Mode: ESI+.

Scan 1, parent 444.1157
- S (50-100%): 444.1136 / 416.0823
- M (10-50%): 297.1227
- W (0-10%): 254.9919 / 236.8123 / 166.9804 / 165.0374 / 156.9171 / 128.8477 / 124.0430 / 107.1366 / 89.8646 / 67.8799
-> Neutral losses: C2H4 to 416.0823. Tentative formulas, best first: C20H27KN3O2S2+ (score 0.72, explains 70%). If right, neutral C20H27N3O2S2, [M+K]+. If C20H27KN3O2S2+: assigned ions: 416.0823 C18H23KN3O2S2+, 254.9919 C9H12KO2S2+, 165.0374 C9H9OS+, 156.9171 C3H2KOS2+, 124.0430 C3H10NO2S+. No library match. RT = 2.8 min

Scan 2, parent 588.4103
- S (50-100%): 425.3247 [C25H45O5+] / 313.2724 [C19H37O3+] / 185.0803 [C9H13O4+]
- M (10-50%): 441.3192 [C25H45O6+] / 399.2383 [C21H35O7+] / 315.1429 [C15H23O7+] / 227.1248 / 187.0959 [C9H15O4+] / 147.0641 [C6H11O4+] / 129.0541 [C6H9O3+] / 113.0593 [C6H9O2+]
- W (0-10%): 383.2413 [C21H35O6+] / 381.2245 / 313.2385 / 297.1327 [C15H21O6+] / 239.2371 [C16H31O+] / 213.1120 [C11H17O4+] / 201.1121 [C10H17O4+] / 189.1130 / 173.1178 [C9H17O3+] / 131.0698 [C6H11O3+] / 109.1011 [C8H13+] / 101.0594 [C5H9O2+] / 97.1010 / 85.0647 [C5H9O+] / 67.0544 [C5H7+]
-> Tentative composition C31H58NO9+. This ion alone may not settle the call. Confidence 0.81. RT = 10.9 min

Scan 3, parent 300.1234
- S (50-100%): 286.1064 [C16H16NO4+ (CH2 lost)]
- M (10-50%): 268.0960 [C16H14NO3+ (CH4O lost)]
-> Ion C17H18NO4+, likely [M+H]+ of C17H17NO4; structure open. Confidence 0.86. RT = 7.8 min

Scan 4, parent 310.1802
- S (50-100%): 310.1790 [precursor]
- M (10-50%): 282.0751 / 238.0856 [C15H12NO2+ (C5H12 lost)] / 205.1006 [C16H13+]
- W (0-10%): 264.9825 / 256.0931 / 247.1119 [C18H15O+ (C2H9NO lost)] / 231.1865 / 229.1019 [C18H13+ (C2H11NO2 lost)] / 219.1169 [C17H15+ (C3H9NO2 lost)] / 217.1018 [C17H13+ (C3H11NO2 lost)] / 191.0858 [C15H11+] / 133.1570 / 102.0460 [C8H6+•] / 58.0654 [C3H8N+]
-> Tentative composition C20H24NO2+. A better scan would help confirm this. Confidence 0.71. RT = 4.6 min

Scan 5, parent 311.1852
- S (50-100%): 237.1112 [C13H17O4+ (C4H10O lost)] / 209.1166 [C12H17O3+]
- M (10-50%): 156.0762 / 156.0105
- W (0-10%): 282.7894 / 255.1213 [C13H19O5+ (C4H8 lost)] / 245.1006 / 238.8581 / 199.0555 / 182.8416 / 181.0490 / 147.1352 / 140.9802 / 123.0646 / 109.8520 / 108.0433 / 75.9457 / 62.0817
-> Tentative composition C17H27O5+. This ion alone may not settle the call. Confidence 0.70. RT = 8.1 min

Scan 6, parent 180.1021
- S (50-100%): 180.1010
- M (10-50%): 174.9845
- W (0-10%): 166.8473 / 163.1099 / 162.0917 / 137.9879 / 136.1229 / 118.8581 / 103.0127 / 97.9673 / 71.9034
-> Tentative composition C10H14NO2+. A better scan would help confirm this. RT = 4.2 min

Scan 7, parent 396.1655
- S (50-100%): 368.1687 [C18H26NO7+ (CO lost)] / 350.1579 [C18H24NO6+ (CH2O2 lost)]
- M (10-50%): 346.1270 [C18H20NO6+ (CH6O2 lost)] / 332.1474 [C18H22NO5+ (CH2O2 + H2O lost)] / 332.1108 [C17H18NO6+ (C2H8O2 lost)] / 318.0959 [C16H16NO6+ (C3H10O2 lost)] / 304.1172 [C16H18NO5+ (C3H8O3 lost)] / 300.0853 [C16H14NO5+ (C3H12O3 lost)] / 256.0963 / 250.1064 [C13H16NO4+] / 222.1116 [C12H16NO3+] / 204.1012 [C12H14NO2+] / 186.0909 [C12H12NO+] / 178.0856 [C10H12NO2+]
- W (0-10%): 396.1634 [precursor] / 378.1541 [C19H24NO7+ (H2O lost)] / 364.1403 [C18H22NO7+ (CH4O lost)] / 350.1214 [C17H20NO7+ (C2H6O lost)] / 334.1655 [C18H24NO5+ (CH2O3 lost)] / 318.1320 [C17H20NO5+ (C2H6O3 lost)] / 306.1330 [C16H20NO5+ (C3H6O3 lost)] / 288.1219 [C16H18NO4+] / 272.0898 / 228.1017 / 188.1062 [C12H14NO+] / 176.1067
-> Ion C19H26NO8+, likely [M+H]+ of C19H25NO8; structure open. Confidence 0.88. RT = 4.8 min

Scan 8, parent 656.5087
- S (50-100%): 467.3708 [C28H51O5+] / 383.2411 [C21H35O6+] / 109.1005 [C8H13+]
- M (10-50%): 173.1165 [C9H17O3+] / 155.1060 [C9H15O2+]
- W (0-10%): 239.2358 [C16H31O+] / 137.0955 [C9H13O+] / 119.0847 [C9H11+] / 95.0849 [C7H11+] / 83.0849 / 81.0693 / 67.0537 [C5H7+] / 51.9303
-> Tentative composition C37H70NO8+. RT = 11.0 min

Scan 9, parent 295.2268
- S (50-100%): 295.2257 [precursor] / 277.2149 [C18H29O2+ (H2O lost)]
- M (10-50%): 165.1274 [C11H17O+] / 125.0960 [C8H13O+]
- W (0-10%): 269.1774 / 260.7734 / 259.2061 [C18H27O+ (2 H2O lost)] / 246.3075 / 203.8636 / 189.1116 / 151.1118 [C10H15O+] / 147.1163 [C11H15+] / 123.1164 [C9H15+] / 121.1011 [C9H13+] / 113.8429 / 113.0961 [C7H13O+] / 110.9221 / 109.1008 [C8H13+] / 105.1177 / 95.1023 / 81.8807
-> Ion C18H31O3+, likely [M+H]+ of C18H30O3; structure open. Confidence 0.88. RT = 7.3 min

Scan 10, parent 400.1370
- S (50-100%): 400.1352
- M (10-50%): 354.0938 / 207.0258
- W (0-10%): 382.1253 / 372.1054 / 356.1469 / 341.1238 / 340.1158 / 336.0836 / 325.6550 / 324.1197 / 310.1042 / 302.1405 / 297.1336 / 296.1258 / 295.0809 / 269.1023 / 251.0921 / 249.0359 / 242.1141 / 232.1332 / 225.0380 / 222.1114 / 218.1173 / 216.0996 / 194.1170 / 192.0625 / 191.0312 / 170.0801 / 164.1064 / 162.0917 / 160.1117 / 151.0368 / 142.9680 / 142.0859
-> Neutral losses: C2H6O to 354.0938, C2H4O2 to 340.1158. Tentative formulas, best first: C14H27NO10P+ (score 0.63, explains 100%); C19H23NNaO7+ (score 0.24, explains 100%). If right, neutral C14H26NO10P, [M+H]+. If C14H27NO10P+: fragments: 382.1253 C14H25NO9P+, 372.1054 C12H23NO10P+, 356.1469 C13H27NO8P+, 354.0938 C12H21NO9P+, 340.1158 C12H23NO8P+, 324.1197 C12H23NO7P+, 310.1042 C11H21NO7P+, 296.1258 C11H23NO6P+, 295.0809 C14H15O7+, 269.1023 C13H17O6+, 251.0921 C13H15O5+, 242.1141 C8H21NO5P+, 222.1114 C12H16NO3+, 207.0258 C3H12O8P+, 194.1170 C11H16NO2+, 170.0801 C8H12NO3+, 164.1064 C10H14NO+, 162.0917 C10H12NO+, 160.1117 C11H14N+, 142.0859 C7H12NO2+. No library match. RT = 4.7 min

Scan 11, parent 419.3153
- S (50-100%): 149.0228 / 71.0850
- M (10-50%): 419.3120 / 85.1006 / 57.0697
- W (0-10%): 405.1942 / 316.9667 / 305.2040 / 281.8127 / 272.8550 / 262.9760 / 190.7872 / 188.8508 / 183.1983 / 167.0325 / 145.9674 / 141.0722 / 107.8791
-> Tentative formulas, best first: C26H43O4+ (score 0.62, explains 53%). If right, neutral C26H42O4, [M+H]+. If C26H43O4+: fragment formulas: 167.0325 C8H7O4+, 149.0228 C8H5O3+, 85.1006 C6H13+, 71.0850 C5H11+, 57.0697 C4H9+. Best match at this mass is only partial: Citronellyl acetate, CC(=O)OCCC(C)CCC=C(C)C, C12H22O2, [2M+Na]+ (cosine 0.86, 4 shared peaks). RT = 10.6 min

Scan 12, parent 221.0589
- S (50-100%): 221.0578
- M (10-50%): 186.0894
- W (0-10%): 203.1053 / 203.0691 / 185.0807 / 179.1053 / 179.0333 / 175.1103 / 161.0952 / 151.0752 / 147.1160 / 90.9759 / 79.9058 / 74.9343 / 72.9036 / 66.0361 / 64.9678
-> Tentative composition C10H10ClN4+. RT = 2.3 min

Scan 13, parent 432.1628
- S (50-100%): 400.1357 [C19H23NNaO7+ (CH4O lost)]
- M (10-50%): 354.1297 / 338.1335 [C18H21NNaO4+ (C2H6O4 lost)] / 332.1469 / 249.0352 [C10H10NaO6+] / 236.1267 [C13H18NO3+] / 222.1106 / 204.1013 [C12H14NO2+]
- W (0-10%): 432.1563 [precursor] / 382.1211 / 361.9915 / 353.0842 / 341.1180 [C14H22NaO8+ (C6H5N lost)] / 327.1057 / 322.1024 / 309.0938 / 308.0882 / 284.7852 / 258.1077 [C13H17NNaO3+] / 250.1364 / 226.0809 / 220.1313 / 218.1169 [C13H16NO2+] / 212.0692 [C13H10NO2+] / 194.8280 / 192.0986 [C9H15NNaO2+] / 188.1052 / 178.8060 / 174.8965 / 167.0968 / 154.9817 [C2H3O8+] / 99.9803 / 96.9324
-> Ion C20H27NNaO8+, likely [M+Na]+ of C20H27NO8; structure open. This ion alone may not settle the call. Confidence 0.79. RT = 5.7 min

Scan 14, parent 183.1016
- S (50-100%): 183.1022 [precursor] / 105.0329 [C7H5O+ (C3H10O2 lost)]
- M (10-50%): 177.9565 / 165.0908 [C10H13O2+ (H2O lost)] / 159.9682 / 155.9740 / 155.0694 [C8H11O3+ (C2H4 lost)] / 155.0463 / 137.0961 [C9H13O+ (CH2O2 lost)] / 131.9735 / 127.0152 / 123.0798 [C8H11O+ (C2H4O2 lost)] / 123.0439 [C7H7O2+ (C3H8O lost)] / 113.9633 / 98.9837
- W (0-10%): 165.1469 / 165.0538 / 155.0827 / 155.0250 / 154.9906 / 141.9585 / 141.0900 [C8H13O2+ (C2H2O lost)] / 140.9820 / 139.0747 / 137.0599 [C8H9O2+ (C2H6O lost)] / 132.9581 / 119.0852 / 117.9657 / 109.1008 [C8H13+ (C2H2O3 lost)] / 106.9292 / 101.8491 / 99.0435 [C5H7O2+ (C5H8O lost)] / 95.0853 / 95.0487 [C6H7O+ (C4H8O2 lost)] / 94.0540 / 62.8980
-> Ion C10H15O3+, likely [M+H]+ of C10H14O3; structure open. Confidence 0.84. RT = 1.7 min

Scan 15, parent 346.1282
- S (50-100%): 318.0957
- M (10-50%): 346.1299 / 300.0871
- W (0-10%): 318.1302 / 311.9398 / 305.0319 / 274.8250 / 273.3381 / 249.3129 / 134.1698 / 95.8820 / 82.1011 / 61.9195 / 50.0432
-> Neutral losses: C2H4 to 318.0957, C2H6O to 300.0871. Tentative formulas, best first: C18H20NO6+ (score 0.60, explains 41%). If C18H20NO6+: assigned ions: 318.1302 C17H20NO5+, 318.0957 C16H16NO6+, 300.0871 C16H14NO5+. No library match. RT = 5.4 min

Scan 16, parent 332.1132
- S (50-100%): 332.1117 [precursor]
- M (10-50%): 290.1014 [C15H16NO5+ (C2H2O lost)] / 273.0987 [C15H15NO4+•] / 272.0909 [C15H14NO4+ (C2H4O2 lost)] / 194.1169
- W (0-10%): 304.1160 [C16H18NO5+ (CO lost)] / 264.1222 / 255.0884 [C15H13NO3+•] / 245.1043 / 244.0965 [C14H14NO3+ (C3H4O3 lost)] / 228.1005 [C14H14NO2+] / 217.1092 / 201.1141 [C13H15NO+•] / 170.0807 [C8H12NO3+] / 162.0905 [C10H12NO+] / 142.0854 [C7H12NO2+]
-> Tentative composition C17H18NO6+. Confidence 0.88. RT = 4.7 min

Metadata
Instrument: LTQ Orbitrap Elite
Study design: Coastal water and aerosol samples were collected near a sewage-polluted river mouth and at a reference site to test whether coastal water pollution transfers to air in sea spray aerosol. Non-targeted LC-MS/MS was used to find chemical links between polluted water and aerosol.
Run type: pooled QC
Study: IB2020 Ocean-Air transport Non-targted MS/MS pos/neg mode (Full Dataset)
